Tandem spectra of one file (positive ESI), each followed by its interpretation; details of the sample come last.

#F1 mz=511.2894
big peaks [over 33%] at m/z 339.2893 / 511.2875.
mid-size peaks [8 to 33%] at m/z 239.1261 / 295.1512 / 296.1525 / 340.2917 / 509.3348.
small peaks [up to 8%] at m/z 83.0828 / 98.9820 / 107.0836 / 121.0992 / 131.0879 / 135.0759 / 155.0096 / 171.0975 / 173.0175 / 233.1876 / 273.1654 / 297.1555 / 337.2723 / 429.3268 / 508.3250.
Unknown. Retention 7.4 min.

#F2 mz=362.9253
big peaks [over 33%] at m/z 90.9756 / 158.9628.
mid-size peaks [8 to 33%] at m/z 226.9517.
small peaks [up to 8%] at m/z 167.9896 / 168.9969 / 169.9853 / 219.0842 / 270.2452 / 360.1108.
Likely inorganic or metal-containing ion. Retention 13.2 min.

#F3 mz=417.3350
big peaks [over 33%] at m/z 151.0735 [C9H11O2+] / 255.2112 / 273.2195 [C19H29O+ (C8H16O2 lost)].
mid-size peaks [8 to 33%] at m/z 123.0798 [C8H11O+] / 161.1317 [C12H17+] / 177.0884 [C11H13O2+] / 191.1039 [C12H15O2+] / 192.1104 / 205.1212 [C13H17O2+] / 256.2144 / 274.2209.
small peaks [up to 8%] at m/z 93.0688 [C7H9+] / 123.0329 / 123.1209 / 137.0540 / 159.1146 [C12H15+] / 173.1266 / 415.2052.
[M+H]+ of C27H44O3; probably Tigogenin, CC1CCC2(OC1)OC1CC3C4CCC5CC(O)CCC5(C)C4CCC3(C)C1C2C or a near isomer. A better scan would help confirm this. Retention 9.2 min.
Possible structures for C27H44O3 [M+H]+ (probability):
Tigogenin, CC1CCC2(OC1)OC1CC3C4CCC5CC(O)CCC5(C)C4CCC3(C)C1C2C (0.41)
CC1CCC2(OC1)OC1CC3C4CCC5CCC(O)CC5(C)C4CCC3(C)C1C2C (0.06)
other (0.53)

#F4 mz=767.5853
big peaks [over 33%] at m/z 357.2766 [C24H37O2+].
mid-size peaks [8 to 33%] at m/z 355.2642 / 358.2811 / 765.4822.
small peaks [up to 8%] at m/z 133.0972 / 135.1116 / 151.1068 / 187.1509 / 195.1369 [C12H19O2+] / 215.1794 / 221.1508 / 243.1977 / 275.1993 [C18H27O2+] / 309.2506 / 337.2631 / 339.2654 [C24H35O+] / 356.2668 / 357.2126 / 373.2729 [C24H37O3+] / 713.5532 / 729.5529 / 764.4973.
Tentatively CC(CCC(=O)OC1CCC2(C)C(CCC3C2CC(O)C2(C)C(C(C)CCC(=O)O)CCC32)C1)C1CCC2C3CCC4CC(O)CCC4(C)C3CC(O)C12C or a related isomer (C48H78O7, [M+H]+). Class: Steroids and steroid derivatives. Retention 9.2 min.
Possible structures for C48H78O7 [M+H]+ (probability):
CC(CCC(=O)OC1CCC2(C)C(C1)CC(O)C1C2CCC2(C)C(C(C)CCC(=O)O)CCC12)C1CCC2C3C(O)CC4CC(O)CCC4(C)C3CCC12C (0.12)
CC(CCC(=O)OC1CCC2(C)C(CCC3C2CC(O)C2(C)C(C(C)CCC(=O)O)CCC32)C1)C1CCC2C3CCC4CC(O)CCC4(C)C3CC(O)C12C (0.08)
CC(CCC(=O)O)C1CCC2C3C(O)CC4CC(OC(=O)CCC(C)C5CCC6C7CCC8CC(O)CCC8(C)C7CC(O)C56C)CCC4(C)C3CCC12C (0.03)
CC(CCC(=O)OC1CCC2(C)C(C1)CC(O)C1C2CCC2(C)C(C(C)CCC(=O)O)CCC12)C1CCC2C3CC(O)C4CC(O)CCC4(C)C3CCC12C (0.03)
CC(CCC(=O)OC1CC2CC(O)CCC2(C)C2CCC3(C)C(C(C)CCC(=O)O)CCC3C12)C1CCC2C3C(O)CC4CC(O)CCC4(C)C3CCC12C (0.03)
other (0.71)

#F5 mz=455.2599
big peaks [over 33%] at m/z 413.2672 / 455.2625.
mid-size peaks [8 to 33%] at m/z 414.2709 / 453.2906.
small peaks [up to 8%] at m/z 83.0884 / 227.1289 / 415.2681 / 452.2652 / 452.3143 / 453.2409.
Candidate ion formulas, none certain: C27H36KN4+ (57% of fragment height). The first would be C27H36N4 as [M+K]+. Retention 6.3 min.

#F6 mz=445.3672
big peaks [over 33%] at m/z 165.0898 [C10H13O2+] / 443.3351.
mid-size peaks [8 to 33%] at m/z 166.0919.
small peaks [up to 8%] at m/z 109.0970 / 137.0940 [C9H13O+] / 149.0944 [C10H13O+] / 159.1160 / 163.1474 / 177.0900 / 245.0717.
C29H49O3+; most likely C29H48O3 as [M+H]+. No structure assigned. Retention 8.0 min.
Possible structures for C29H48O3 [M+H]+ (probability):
Cc1c(C)c2c(c(C)c1O)CCC(C)(CCCC(C)CCCC(C)CCCC(C)C=O)O2 (in silico) (0.08)
Cc1c(C)c2c(c(C)c1O)CC(=O)C(C)(CCCC(C)CCCC(C)CCCC(C)C)O2 (0.04)
Cc1c(C)c2c(c(C)c1O)CCC(C)(CCCC(C)CCCC(C)CCCC1(C)CO1)O2 (in silico) (0.04)
other (0.84)

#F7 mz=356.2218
big peaks [over 33%] at m/z 95.0844 [C7H11+] / 107.0842 [C8H11+] / 109.0996 [C8H13+] / 121.0999 [C9H13+] / 135.0423 [C8H7O2+] / 135.1151 [C10H15+] / 149.1304 [C11H17+] / 163.1472 [C12H19+ (C10H11NO3 lost)] / 195.1366 [C12H19O2+ (C10H11NO lost)].
mid-size peaks [8 to 33%] at m/z 81.0692 [C6H9+] / 93.0688 [C7H9+] / 119.0846 [C9H11+] / 133.1002 [C10H13+] / 147.1152 [C11H15+] / 161.1308 [C12H17+ (C10H13NO3 lost)] / 167.1048 [C10H15O2+ (C12H15NO lost)] / 175.1474 [C13H19+ (C9H11NO3 lost)] / 177.1617 [C13H21+ (C9H9NO3 lost)] / 189.1616 [C14H21+ (C8H9NO3 lost)] / 203.1779 [C15H23+ (C7H7NO3 lost)] / 249.1831 [C16H25O2+ (C6H5NO lost)] / 263.1996 [C17H27O2+ (C5H3NO lost)].
Ion formula probably C22H30NO3+. Retention 7.5 min.

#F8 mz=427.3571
big peaks [over 33%] at m/z 165.0897 [C10H13O2+].
mid-size peaks [8 to 33%] at m/z 95.0848 [C7H11+] / 97.0256 / 107.0855 [C8H11+] / 109.1020 / 111.0798 [C7H11O+] / 121.1012 [C9H13+] / 151.0732 [C9H11O2+] / 156.0371 / 166.0933 / 169.0468 / 173.1286 / 175.1457 [C13H19+] / 269.1355 / 311.2961 / 374.2285.
small peaks [up to 8%] at m/z 96.0185 / 113.0209 / 123.1143 / 339.2213 / 355.2134 / 371.1885.
Ion formula probably C29H47O2+. Retention 7.9 min.

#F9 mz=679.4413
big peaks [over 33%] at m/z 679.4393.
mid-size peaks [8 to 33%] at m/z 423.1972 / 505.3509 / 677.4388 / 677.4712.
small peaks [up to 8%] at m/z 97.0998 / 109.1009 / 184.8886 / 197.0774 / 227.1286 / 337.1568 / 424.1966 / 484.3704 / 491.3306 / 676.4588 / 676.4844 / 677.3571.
Ion formula C36H64NaO10+; adduct and structure open. A better scan would help confirm this. Retention 9.4 min.

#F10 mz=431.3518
big peaks [over 33%] at m/z 151.0738 [C9H11O2+].
mid-size peaks [8 to 33%] at m/z 152.0770 / 311.2946.
small peaks [up to 8%] at m/z 95.0847 / 97.0982 / 109.0988 / 123.0798 / 123.1147 / 153.0808 / 165.0886 / 177.0888 / 191.1050 [C12H15O2+] / 193.1209 / 203.1037 / 205.1210 / 217.1210 [C14H17O2+] / 221.1158 [C13H17O3+] / 231.1355 / 293.2832 / 312.2980 / 413.3434 / 431.3530 [C28H47O3+ (precursor)].
C28H47O3+; most likely C28H46O3 as [M+H]+. No structure assigned. Retention 8.0 min.
Possible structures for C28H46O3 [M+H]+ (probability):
Cc1c(O)cc2c(c1C)OC(C)(C(=O)CCC(C)CCCC(C)CCCC(C)C)CC2 (in silico) (0.08)
Cc1c(O)cc2c(c1C)OC(C)(CCCC(C)CCCC(C)CCCC(C)C)CC2=O (0.04)
other (0.88)

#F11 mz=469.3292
big peaks [over 33%] at m/z 187.0345 [C9H8NaO3+].
mid-size peaks [8 to 33%] at m/z 188.0390 / 469.3270 [C28H46NaO4+ (precursor)].
small peaks [up to 8%] at m/z 133.1018 / 140.0713 / 295.1486 / 466.3191 / 467.2513 / 467.3345.
Ion formula probably C28H46NaO4+. This ion alone may not settle the call. Retention 8.9 min.

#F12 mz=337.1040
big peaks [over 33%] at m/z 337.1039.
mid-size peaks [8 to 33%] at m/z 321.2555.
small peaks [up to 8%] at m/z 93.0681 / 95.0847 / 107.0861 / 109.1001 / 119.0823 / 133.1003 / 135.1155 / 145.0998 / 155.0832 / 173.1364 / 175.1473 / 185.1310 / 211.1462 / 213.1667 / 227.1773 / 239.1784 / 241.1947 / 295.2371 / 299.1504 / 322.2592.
Ion formula C18H18NaO5+; adduct and structure open. A better scan would help confirm this. Retention 6.6 min.

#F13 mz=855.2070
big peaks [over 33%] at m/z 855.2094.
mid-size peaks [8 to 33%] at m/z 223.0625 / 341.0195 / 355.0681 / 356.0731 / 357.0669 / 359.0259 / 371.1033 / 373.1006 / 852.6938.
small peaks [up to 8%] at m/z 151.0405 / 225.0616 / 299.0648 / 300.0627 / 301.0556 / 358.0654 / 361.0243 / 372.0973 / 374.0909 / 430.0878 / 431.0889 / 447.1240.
Likely siloxane background ion. Retention 11.1 min.

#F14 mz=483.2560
big peaks [over 33%] at m/z 483.2557 [C23H40NaO9+ (precursor)].
mid-size peaks [8 to 33%] at m/z 211.0935 / 239.1221 [C11H20NaO4+] / 295.1530 [C16H23O5+ (C7H17NaO4 lost)].
small peaks [up to 8%] at m/z 111.0771 [C5H12NaO+] / 121.1027 / 125.0946 [C8H13O+] / 147.1141 / 149.0964 / 153.0906 [C9H13O2+] / 171.0984 [C7H16NaO3+] / 179.1057 [C11H15O2+] / 189.1212 / 217.0748 / 240.1304 / 245.1347 / 267.1169 [C12H20NaO5+] / 268.1191 / 273.1651 / 296.1505 / 481.2341 / 481.2892.
C23H40NaO9+; most likely C23H40O9 as [M+Na]+. No structure assigned. Class: Glycerolipids. A better scan would help confirm this. Retention 6.3 min.

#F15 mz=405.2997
big peaks [over 33%] at m/z 151.0737 [C9H11O2+].
mid-size peaks [8 to 33%] at m/z 191.1052 [C12H15O2+] / 205.1182.
small peaks [up to 8%] at m/z 123.0775 / 124.0816 / 152.0779 / 311.2926 / 312.2956 / 388.2853.
Tentatively 11'-Carboxy-gamma-chromanol, Cc1c(O)cc2c(c1C)OC(C)(CCCC(C)CCCC(C)CCC(=O)O)CC2 or a related isomer (C25H40O4, [M+H]+). A better scan would help confirm this. Retention 8.2 min.
Possible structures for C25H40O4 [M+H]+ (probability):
11'-Carboxy-gamma-chromanol, Cc1c(O)cc2c(c1C)OC(C)(CCCC(C)CCCC(C)CCC(=O)O)CC2 (0.61)
other (0.39)

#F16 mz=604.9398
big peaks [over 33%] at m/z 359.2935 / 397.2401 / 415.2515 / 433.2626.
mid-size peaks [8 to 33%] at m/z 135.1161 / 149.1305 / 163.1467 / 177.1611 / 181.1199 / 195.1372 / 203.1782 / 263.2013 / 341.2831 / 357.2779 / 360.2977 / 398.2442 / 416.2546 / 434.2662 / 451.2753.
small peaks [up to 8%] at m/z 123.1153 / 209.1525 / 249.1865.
Fragments with one fitting formula: 163.1467 C12H19+, 135.1161 C10H15+. Retention 7.5 min.

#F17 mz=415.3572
big peaks [over 33%] at m/z 151.0743 [C9H11O2+].
mid-size peaks [8 to 33%] at m/z 152.0788 / 191.1053 [C12H15O2+] / 255.2090 [C19H27+ (C9H20O2 lost)] / 273.2206 [C19H29O+ (C9H18O lost)].
small peaks [up to 8%] at m/z 95.0833 / 97.1000 / 123.0418 / 123.0809 / 123.1151 / 145.1009 / 147.1166 [C11H15+] / 159.1180 / 161.1293 / 171.1159 / 173.0955 / 176.0823 / 178.0941 / 184.8932 / 192.1092 / 205.1234 / 256.2115.
Ion formula probably C28H47O2+. Class: Prenol lipids. Retention 9.2 min.
Possible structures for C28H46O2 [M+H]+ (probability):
CC(C)=CCCC(C)CCCC(C)CCCC1(C)CCc2cc(O)c(C)c(C)c2O1 (0.28)
CC(C)=CCCC(C)CCCC(C)CCCC1(C)CCc2c(C)c(O)cc(C)c2O1 (0.13)
other (0.59)

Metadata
Organism: Homo sapiens
Acquired on: maXis
Preparation in this study: C18 reversed-phase UPLC coupled to a Bruker Daltonics maXis Impact QTOF mass spectrometer for untargeted metabolomics.
Study design: Untargeted metabolomics of human fecal and plasma samples, a subset of two larger datasets, matched between the two sample types.
Sample: method: C18 RP-UPLC, Bruker maXis Impact
Study: ONR Fecal match - ONR Plasma match
Keywords: human feces, human plasma
MassIVE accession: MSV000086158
